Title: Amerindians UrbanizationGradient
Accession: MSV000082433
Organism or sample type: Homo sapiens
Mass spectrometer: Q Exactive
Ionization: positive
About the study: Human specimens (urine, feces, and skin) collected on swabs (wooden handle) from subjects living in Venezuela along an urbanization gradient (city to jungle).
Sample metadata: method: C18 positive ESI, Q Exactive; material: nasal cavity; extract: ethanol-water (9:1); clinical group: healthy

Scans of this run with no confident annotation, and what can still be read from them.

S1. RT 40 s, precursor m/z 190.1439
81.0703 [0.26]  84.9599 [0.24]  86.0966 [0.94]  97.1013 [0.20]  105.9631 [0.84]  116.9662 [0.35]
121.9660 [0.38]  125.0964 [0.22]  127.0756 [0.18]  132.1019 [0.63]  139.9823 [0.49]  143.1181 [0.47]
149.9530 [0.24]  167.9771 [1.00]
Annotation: Tentative composition C9H20NO3+. This scan alone may not settle the call. Much of the strong signal is not assigned to this ion.

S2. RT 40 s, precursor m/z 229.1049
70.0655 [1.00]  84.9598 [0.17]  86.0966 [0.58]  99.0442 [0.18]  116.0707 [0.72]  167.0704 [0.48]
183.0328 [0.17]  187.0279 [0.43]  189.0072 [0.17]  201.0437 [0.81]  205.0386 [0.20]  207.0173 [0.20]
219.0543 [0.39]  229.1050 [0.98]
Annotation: Small ions: 86.0966 C5H12N+, 70.0655 C4H8N+. Often a marker: 86.0966 (leucine or isoleucine immonium), 70.0655 (proline immonium); isomers are possible. No formula scored well. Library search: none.

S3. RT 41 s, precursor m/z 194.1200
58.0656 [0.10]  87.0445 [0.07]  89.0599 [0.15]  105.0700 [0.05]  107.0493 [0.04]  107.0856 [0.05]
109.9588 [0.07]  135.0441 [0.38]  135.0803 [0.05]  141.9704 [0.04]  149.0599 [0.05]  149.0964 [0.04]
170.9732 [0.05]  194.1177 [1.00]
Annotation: C11H16NO2+; most likely C11H15NO2 as [M+H]+. No structure assigned.
Annotated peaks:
- 58.0656 C3H8N+
- 87.0445 C4H7O2+
- 105.0700 C8H9+
- 107.0493 C7H7O+
- 107.0856 C8H11+
- 135.0441 C8H7O2+
- 135.0803 C9H11O+
- 149.0599 C9H9O2+
- 149.0964 C10H13O+
- 194.1177 precursor

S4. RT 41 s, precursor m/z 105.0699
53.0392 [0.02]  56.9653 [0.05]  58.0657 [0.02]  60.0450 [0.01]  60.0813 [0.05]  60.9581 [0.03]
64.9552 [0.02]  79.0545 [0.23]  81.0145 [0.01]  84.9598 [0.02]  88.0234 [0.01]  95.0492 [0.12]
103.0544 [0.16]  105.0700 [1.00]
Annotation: The ion is C8H9+. This scan alone may not settle the call.

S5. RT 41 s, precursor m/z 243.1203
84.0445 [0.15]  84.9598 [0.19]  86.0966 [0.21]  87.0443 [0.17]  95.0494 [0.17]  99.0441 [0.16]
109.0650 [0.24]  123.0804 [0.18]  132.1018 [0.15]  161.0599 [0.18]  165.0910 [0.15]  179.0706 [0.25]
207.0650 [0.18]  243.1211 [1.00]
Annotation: Small ions: 87.0443 C4H7O2+, 86.0966 C5H12N+, 84.0445 C4H6NO+. Often a marker: 86.0966 (leucine or isoleucine immonium), 84.0445 (glutamate or glutamine fragment); isomers are possible. No formula scored well. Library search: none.

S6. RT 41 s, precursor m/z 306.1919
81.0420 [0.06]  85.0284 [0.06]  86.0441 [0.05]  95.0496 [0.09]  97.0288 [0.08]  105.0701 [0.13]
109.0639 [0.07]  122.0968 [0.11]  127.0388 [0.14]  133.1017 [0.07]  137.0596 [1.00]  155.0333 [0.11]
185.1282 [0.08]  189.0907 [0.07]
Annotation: Small ions: 105.0701 C8H9+, 97.0288 C5H5O2+, 95.0496 C6H7O+, 85.0284 C4H5O2+. Ranked ion formulas (unconfirmed): C14H28NO6+, score 0.44. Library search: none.

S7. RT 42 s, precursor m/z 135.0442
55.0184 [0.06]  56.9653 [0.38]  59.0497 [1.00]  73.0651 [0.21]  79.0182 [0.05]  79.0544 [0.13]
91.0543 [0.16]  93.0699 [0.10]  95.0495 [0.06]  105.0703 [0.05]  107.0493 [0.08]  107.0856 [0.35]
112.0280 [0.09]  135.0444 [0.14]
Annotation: The ion is C8H7O2+.

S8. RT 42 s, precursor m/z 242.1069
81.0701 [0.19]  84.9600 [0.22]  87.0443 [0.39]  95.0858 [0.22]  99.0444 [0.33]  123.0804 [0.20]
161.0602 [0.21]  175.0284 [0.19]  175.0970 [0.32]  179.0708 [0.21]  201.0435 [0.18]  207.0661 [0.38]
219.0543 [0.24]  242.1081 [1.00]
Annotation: Small ions: 95.0858 C7H11+, 81.0701 C6H9+. No formula scored well. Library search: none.

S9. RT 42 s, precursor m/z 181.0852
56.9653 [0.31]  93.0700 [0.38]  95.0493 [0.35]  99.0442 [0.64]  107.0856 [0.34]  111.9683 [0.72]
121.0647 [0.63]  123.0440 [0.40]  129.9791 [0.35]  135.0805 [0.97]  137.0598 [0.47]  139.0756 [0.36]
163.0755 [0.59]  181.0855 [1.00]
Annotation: C10H13O3+; most likely C10H12O3 as [M+H]+. No structure assigned.
Annotated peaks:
- 93.0700 C7H9+
- 95.0493 C6H7O+
- 99.0442 C5H7O2+
- 107.0856 C8H11+
- 121.0647 C8H9O+
- 123.0440 C7H7O2+
- 135.0805 C9H11O+
- 137.0598 C8H9O2+
- 139.0756 C8H11O2+
- 163.0755 C10H11O2+
- 181.0855 precursor

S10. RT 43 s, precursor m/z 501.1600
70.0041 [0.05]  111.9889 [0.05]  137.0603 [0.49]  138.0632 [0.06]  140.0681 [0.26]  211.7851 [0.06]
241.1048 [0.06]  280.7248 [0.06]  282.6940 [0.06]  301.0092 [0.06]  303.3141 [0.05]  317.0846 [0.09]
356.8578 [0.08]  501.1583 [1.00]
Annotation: The ion is C20H30NaO13+. This scan alone may not settle the call.

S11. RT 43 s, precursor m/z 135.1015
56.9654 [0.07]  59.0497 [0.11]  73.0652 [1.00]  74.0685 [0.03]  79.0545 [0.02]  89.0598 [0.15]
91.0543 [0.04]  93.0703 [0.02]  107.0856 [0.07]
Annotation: Likely 2-(2-Ethoxyethoxy)ethanol, CCOCCOCCO (C6H14O3, [M+H]+).
Annotated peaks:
- 59.0497 C3H7O+
- 73.0652 C4H9O+ (piece *CCOCC)
- 89.0598 C4H9O2+
Candidates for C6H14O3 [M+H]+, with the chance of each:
- 0.79 2-(2-Ethoxyethoxy)ethanol, CCOCCOCCO
- 0.21 not listed

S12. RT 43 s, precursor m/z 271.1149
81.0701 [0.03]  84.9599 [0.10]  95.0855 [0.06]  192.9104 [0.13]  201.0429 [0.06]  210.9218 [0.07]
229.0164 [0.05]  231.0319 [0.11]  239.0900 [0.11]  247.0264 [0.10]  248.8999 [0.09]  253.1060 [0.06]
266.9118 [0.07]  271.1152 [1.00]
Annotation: C11H20NaO6+; most likely C11H20O6 as [M+Na]+. No structure assigned.

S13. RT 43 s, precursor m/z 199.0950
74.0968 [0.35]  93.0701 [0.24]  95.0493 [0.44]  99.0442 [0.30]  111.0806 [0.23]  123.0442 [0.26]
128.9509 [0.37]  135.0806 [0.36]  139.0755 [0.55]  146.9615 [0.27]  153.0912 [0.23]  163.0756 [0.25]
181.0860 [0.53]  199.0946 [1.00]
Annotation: Small ions: 135.0806 C9H11O+, 123.0442 C7H7O2+, 111.0806 C7H11O+, 99.0442 C5H7O2+, 95.0493 C6H7O+, 93.0701 C7H9+. No formula scored well. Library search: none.

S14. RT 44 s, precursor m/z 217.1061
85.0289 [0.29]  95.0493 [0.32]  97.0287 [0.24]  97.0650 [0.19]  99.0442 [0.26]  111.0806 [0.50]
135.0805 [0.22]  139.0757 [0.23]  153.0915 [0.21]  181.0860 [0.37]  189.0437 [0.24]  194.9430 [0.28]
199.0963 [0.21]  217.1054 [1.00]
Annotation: Precursor loses H2O to 199.0963, 2 H2O to 181.0860, CH2O2 + H2O to 153.0915. Ranked ion formulas (unconfirmed): C10H17O5+, score 0.82. Under C10H17O5+: fragments: 199.0963 C10H15O4+, 181.0860 C10H13O3+, 153.0915 C9H13O2+, 139.0757 C8H11O2+, 135.0805 C9H11O+, 111.0806 C7H11O+, 99.0442 C5H7O2+, 97.0650 C6H9O+, 97.0287 C5H5O2+, 95.0493 C6H7O+, 85.0289 C4H5O2+. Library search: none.

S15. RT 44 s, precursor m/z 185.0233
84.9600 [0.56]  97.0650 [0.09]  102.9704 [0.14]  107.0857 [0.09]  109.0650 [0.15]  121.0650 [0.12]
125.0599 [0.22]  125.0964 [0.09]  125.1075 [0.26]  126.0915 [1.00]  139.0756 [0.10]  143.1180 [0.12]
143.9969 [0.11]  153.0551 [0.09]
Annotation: Reads as calcium adduct ion (CaC6H8N3Na+). This scan alone may not settle the call.

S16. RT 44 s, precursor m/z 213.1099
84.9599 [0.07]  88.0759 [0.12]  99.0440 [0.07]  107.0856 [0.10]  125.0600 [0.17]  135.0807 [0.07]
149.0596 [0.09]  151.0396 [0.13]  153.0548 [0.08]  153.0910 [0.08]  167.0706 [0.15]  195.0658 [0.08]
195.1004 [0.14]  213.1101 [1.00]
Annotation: Tentative composition C9H18NaO4+. The call may need more than this one scan.

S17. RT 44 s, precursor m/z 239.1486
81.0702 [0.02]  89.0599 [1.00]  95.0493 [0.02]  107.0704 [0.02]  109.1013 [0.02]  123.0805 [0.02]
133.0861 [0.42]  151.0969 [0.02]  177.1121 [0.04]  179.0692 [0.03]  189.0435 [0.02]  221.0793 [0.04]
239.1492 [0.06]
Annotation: Likely pentaethylene glycol, OCCOCCOCCOCCOCCO (C10H22O6, [M+H]+).
Annotated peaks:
- 89.0599 C4H9O2+ (piece *CCOCCO)
- 177.1121 C8H17O4+ (piece *CCOCCOCCOCCO)
- 239.1492 precursor
Candidates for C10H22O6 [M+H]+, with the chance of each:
- 0.88 pentaethylene glycol, OCCOCCOCCOCCOCCO
- 0.12 not listed

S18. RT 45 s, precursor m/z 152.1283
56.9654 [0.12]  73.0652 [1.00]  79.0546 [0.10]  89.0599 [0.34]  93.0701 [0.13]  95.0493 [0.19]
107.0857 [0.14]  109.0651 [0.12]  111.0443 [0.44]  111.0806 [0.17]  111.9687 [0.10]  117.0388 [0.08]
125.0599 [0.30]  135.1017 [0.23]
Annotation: Tentatively 2-(2-Ethoxyethoxy)ethanol, CCOCCOCCO (C6H14O3, [M+NH4]+).

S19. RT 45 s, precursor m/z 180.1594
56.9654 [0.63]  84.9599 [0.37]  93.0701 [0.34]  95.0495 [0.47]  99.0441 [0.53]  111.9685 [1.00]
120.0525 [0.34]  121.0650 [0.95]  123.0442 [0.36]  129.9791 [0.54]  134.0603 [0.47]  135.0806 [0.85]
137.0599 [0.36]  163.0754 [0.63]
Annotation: Tentative composition C8H22NO3+. Another ion of the same compound would help confirm this. Much of the strong signal is not assigned to this ion.

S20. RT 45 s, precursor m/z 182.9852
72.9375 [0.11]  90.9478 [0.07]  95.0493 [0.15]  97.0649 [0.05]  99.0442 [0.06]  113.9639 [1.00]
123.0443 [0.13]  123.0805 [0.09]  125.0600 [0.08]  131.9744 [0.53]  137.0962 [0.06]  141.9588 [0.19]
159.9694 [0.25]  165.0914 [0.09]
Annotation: Reads as iron adduct ion (FeC5H7N2O2+). This scan alone may not settle the call.

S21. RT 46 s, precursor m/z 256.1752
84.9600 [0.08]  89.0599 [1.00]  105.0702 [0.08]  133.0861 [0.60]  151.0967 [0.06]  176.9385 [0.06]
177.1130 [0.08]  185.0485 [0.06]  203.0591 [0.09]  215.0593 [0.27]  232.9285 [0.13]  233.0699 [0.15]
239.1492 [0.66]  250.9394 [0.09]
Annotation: Tentatively pentaethylene glycol, OCCOCCOCCOCCOCCO (C10H22O6, [M+NH4]+).
Annotated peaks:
- 89.0599 C4H9O2+
- 105.0702 C8H9+
- 151.0967 C6H15O4+
- 177.1130 C8H17O4+
- 239.1492 C10H23O6+
Candidates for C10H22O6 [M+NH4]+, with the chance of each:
- 0.53 pentaethylene glycol, OCCOCCOCCOCCOCCO
- 0.47 not listed

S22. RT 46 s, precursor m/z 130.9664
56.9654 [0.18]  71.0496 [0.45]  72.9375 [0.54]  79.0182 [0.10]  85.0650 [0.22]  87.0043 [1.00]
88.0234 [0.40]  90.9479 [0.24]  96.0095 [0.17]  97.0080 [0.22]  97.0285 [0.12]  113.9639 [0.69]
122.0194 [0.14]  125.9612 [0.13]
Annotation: Reads as iron adduct ion (FeC2H5NO2+).

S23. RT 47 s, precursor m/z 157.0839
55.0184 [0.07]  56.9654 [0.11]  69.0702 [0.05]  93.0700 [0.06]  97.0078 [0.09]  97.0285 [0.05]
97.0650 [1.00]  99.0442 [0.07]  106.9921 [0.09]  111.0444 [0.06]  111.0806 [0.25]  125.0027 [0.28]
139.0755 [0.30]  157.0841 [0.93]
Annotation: Tentative composition C6H14NaO3+. This scan alone may not settle the call.
Annotated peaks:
- 55.0184 C3H3O+
- 69.0702 C5H9+
- 97.0650 C6H9O+
- 157.0841 precursor

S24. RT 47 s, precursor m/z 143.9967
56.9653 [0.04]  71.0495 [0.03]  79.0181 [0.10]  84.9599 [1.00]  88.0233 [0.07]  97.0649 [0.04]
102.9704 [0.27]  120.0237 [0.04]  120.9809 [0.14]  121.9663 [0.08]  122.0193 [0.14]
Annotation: Likely inorganic or metal-containing ion.

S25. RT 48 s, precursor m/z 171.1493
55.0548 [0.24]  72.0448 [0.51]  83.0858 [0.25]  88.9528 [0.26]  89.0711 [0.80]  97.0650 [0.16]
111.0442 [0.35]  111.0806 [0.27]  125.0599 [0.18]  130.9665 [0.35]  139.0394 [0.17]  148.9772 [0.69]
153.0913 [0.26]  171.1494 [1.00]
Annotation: C9H19N2O+; most likely C9H18N2O as [M+H]+. No structure assigned.
Annotated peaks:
- 55.0548 C4H7+
- 72.0448 C3H6NO+
- 83.0858 C6H11+
- 89.0711 C3H9N2O+
- 97.0650 C6H9O+
- 111.0806 C7H11O+
- 171.1494 precursor

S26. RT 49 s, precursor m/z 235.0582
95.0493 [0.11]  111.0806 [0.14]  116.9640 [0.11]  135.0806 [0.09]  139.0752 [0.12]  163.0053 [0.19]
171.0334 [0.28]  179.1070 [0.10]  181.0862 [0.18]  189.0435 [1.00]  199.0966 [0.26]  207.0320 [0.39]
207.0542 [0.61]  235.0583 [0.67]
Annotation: Tentative composition C10H12NaO5+. This scan alone may not settle the call. Much of the strong signal is not assigned to this ion.

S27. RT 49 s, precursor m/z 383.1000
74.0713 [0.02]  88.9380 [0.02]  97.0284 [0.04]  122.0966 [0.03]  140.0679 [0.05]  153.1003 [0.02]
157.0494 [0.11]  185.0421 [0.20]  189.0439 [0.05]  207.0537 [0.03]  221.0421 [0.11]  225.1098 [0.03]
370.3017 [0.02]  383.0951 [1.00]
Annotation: Small ions: 122.0966 C8H12N+, 74.0713 C2H8N3+. No formula scored well. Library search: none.

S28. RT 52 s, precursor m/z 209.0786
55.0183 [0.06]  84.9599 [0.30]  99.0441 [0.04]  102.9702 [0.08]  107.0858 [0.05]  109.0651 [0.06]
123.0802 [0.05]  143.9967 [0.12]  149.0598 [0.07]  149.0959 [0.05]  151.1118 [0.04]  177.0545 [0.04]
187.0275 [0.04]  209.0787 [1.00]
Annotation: The ion is C9H14NaO4+. Another ion of the same compound would help confirm this.

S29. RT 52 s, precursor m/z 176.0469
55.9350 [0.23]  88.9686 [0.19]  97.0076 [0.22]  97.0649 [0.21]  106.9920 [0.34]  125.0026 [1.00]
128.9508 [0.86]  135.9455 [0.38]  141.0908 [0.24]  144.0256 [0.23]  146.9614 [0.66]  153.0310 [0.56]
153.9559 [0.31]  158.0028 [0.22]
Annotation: Small ions: 97.0649 C6H9O+. No formula scored well. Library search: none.
